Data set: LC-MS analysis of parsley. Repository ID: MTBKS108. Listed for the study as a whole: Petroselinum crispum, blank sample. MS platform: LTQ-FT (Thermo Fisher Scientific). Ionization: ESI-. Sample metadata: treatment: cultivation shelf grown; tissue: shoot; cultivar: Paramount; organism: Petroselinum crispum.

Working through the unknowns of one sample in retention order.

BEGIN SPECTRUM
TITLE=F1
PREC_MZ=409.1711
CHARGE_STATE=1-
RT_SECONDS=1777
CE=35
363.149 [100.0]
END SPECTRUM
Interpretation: Tentative composition C17H29O11-. This scan alone may not settle the call. Some main peaks are unassigned, so the spectrum may be mixed.

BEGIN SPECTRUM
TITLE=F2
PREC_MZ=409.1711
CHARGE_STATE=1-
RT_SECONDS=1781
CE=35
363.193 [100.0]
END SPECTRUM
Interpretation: Tentative composition C17H29O11-. This scan alone may not settle the call. Some main peaks are unassigned, so the spectrum may be mixed.

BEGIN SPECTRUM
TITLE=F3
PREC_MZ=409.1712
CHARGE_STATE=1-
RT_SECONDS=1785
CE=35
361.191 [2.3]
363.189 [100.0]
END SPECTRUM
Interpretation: Tentative composition C17H29O11-. This scan alone may not settle the call. Some main peaks are unassigned, so the spectrum may be mixed.

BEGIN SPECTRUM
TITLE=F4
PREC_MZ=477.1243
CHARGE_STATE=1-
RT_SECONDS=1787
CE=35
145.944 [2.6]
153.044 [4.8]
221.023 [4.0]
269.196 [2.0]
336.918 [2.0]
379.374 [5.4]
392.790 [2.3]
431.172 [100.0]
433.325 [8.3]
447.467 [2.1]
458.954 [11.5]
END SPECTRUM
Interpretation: Tentative composition C19H25O14-. This scan alone may not settle the call. Some main peaks are unassigned, so the spectrum may be mixed.

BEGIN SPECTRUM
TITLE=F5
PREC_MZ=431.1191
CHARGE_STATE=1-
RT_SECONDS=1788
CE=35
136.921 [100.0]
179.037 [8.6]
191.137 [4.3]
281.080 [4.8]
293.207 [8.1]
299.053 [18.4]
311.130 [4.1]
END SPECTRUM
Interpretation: Ion formula C18H23O12-; adduct and structure open. This scan alone may not settle the call. Some main peaks are unassigned, so the spectrum may be mixed.

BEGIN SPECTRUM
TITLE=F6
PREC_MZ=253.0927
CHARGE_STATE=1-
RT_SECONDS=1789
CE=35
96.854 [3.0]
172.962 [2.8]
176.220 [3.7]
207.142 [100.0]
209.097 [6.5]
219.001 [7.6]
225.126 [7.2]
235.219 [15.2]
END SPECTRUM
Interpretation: Tentative composition C9H17O8-. Some main peaks are unassigned, so the spectrum may be mixed.

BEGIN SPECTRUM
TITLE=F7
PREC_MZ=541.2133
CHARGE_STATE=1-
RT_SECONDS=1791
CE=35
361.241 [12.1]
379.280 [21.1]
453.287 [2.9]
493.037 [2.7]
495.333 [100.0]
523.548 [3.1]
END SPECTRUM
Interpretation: Tentative composition C22H37O15-. This scan alone may not settle the call. Some main peaks are unassigned, so the spectrum may be mixed.

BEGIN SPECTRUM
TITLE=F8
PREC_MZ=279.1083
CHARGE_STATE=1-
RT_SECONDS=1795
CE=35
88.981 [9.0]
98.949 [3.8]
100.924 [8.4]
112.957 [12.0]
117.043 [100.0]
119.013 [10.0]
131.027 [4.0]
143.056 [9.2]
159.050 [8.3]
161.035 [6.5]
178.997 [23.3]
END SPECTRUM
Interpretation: Ion formula C11H19O8-; adduct and structure open. This scan alone may not settle the call. Some main peaks are unassigned, so the spectrum may be mixed.

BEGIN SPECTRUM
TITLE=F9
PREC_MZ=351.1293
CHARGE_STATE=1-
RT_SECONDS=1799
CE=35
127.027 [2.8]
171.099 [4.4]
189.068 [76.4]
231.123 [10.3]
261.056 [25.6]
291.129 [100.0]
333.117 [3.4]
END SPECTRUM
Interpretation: Ranked ion formulas (unconfirmed): C18H21ClFN2O2-, score 0.27. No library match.

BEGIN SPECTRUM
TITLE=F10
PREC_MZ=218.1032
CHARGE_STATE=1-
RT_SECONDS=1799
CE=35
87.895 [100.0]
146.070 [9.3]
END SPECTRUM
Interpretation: Ion formula C9H16NO5-; adduct and structure open. This scan alone may not settle the call. Some main peaks are unassigned, so the spectrum may be mixed.

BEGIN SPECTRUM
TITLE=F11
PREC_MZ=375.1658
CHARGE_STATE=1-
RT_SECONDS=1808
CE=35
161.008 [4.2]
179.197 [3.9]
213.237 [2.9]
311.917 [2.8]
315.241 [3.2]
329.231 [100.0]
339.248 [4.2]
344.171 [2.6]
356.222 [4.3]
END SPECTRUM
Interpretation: Tentative composition C17H27O9-. Some main peaks are unassigned, so the spectrum may be mixed.

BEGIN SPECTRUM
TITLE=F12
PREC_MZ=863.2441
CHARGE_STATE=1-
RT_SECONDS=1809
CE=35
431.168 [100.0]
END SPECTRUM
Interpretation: Tentative composition C36H47O24-. Another ion of the same compound would help confirm this.

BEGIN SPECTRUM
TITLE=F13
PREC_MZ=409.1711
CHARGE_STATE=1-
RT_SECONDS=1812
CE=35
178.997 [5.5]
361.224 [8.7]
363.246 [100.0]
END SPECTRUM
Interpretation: Tentative composition C17H29O11-. This scan alone may not settle the call. Some main peaks are unassigned, so the spectrum may be mixed.

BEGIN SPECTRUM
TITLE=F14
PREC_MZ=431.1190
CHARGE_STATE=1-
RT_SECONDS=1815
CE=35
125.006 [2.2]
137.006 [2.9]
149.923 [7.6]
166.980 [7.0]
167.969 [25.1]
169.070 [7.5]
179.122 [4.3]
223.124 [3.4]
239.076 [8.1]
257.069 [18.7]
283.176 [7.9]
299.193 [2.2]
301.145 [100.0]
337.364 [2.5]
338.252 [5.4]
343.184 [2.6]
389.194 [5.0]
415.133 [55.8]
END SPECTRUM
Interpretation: Ion formula C18H23O12-; adduct and structure open. This scan alone may not settle the call. Some main peaks are unassigned, so the spectrum may be mixed.

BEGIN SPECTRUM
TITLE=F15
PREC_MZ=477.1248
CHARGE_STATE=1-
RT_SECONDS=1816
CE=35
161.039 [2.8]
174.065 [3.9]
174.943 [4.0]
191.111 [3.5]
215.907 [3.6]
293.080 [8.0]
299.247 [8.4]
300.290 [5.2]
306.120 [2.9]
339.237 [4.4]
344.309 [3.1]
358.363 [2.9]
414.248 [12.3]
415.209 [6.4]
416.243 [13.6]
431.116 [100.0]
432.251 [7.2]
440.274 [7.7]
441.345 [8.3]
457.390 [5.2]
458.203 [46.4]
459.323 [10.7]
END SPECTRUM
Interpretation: Tentative composition C19H25O14-.

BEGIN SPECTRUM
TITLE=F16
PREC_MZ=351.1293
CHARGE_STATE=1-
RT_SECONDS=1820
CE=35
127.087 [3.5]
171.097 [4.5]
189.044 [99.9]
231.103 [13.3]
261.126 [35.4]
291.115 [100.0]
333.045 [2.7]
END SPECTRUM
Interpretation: Ion formula C14H23O10-; adduct and structure open. This scan alone may not settle the call. Some main peaks are unassigned, so the spectrum may be mixed.

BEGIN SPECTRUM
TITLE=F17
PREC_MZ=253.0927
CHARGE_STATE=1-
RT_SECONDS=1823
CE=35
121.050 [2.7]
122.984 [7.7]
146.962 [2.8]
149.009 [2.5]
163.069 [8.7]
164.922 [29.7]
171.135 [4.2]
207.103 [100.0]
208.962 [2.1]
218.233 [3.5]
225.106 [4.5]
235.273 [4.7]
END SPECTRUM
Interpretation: Tentative composition C9H17O8-. This scan alone may not settle the call. Some main peaks are unassigned, so the spectrum may be mixed.

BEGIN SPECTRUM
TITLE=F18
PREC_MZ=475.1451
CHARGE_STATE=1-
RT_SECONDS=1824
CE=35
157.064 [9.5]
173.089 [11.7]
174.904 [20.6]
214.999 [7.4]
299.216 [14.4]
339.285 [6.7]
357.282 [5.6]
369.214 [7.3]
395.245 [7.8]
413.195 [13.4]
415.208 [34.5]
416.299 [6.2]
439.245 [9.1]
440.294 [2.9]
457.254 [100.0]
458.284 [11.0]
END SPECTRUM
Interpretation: Ion formula C20H27O13-; adduct and structure open. This scan alone may not settle the call. Some main peaks are unassigned, so the spectrum may be mixed.

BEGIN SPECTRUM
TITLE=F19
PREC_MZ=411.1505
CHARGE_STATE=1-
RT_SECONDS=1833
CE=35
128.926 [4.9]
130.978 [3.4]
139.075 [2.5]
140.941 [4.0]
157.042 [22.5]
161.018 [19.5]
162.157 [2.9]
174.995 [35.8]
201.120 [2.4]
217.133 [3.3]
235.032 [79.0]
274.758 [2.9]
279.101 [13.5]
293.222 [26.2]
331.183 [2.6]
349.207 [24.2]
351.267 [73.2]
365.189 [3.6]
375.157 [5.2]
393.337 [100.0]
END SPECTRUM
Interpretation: Ion formula C16H27O12-; adduct and structure open. This scan alone may not settle the call. Some main peaks are unassigned, so the spectrum may be mixed.

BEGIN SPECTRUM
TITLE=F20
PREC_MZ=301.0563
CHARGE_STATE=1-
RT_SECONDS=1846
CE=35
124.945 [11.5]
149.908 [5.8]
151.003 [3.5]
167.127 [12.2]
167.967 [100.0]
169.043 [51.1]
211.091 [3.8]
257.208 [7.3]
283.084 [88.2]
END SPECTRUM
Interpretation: Ion formula C12H13O9-; adduct and structure open. This scan alone may not settle the call. Some main peaks are unassigned, so the spectrum may be mixed.

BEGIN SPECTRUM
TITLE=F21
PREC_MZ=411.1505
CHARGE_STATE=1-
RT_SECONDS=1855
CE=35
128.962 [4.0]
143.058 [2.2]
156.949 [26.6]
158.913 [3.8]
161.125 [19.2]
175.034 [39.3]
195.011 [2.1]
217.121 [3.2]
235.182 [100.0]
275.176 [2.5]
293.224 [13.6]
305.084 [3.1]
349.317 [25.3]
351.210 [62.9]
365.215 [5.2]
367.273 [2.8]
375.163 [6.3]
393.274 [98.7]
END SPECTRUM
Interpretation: Ion formula C16H27O12-; adduct and structure open. This scan alone may not settle the call. Some main peaks are unassigned, so the spectrum may be mixed.

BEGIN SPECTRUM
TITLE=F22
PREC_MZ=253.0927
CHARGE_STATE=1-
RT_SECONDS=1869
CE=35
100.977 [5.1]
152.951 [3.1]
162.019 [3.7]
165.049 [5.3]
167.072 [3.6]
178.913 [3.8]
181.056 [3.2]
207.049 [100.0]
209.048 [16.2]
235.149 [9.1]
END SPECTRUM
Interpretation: Tentative composition C9H17O8-.
